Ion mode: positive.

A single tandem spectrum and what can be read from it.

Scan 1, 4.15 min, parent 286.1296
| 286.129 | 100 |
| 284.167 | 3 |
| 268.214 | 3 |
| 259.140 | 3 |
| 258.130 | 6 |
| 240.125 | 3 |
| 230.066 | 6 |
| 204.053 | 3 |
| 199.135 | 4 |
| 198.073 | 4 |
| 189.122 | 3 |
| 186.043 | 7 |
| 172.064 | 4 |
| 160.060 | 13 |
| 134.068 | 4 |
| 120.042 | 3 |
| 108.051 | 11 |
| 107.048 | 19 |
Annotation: Neutral losses: C4H8 to 230.066.
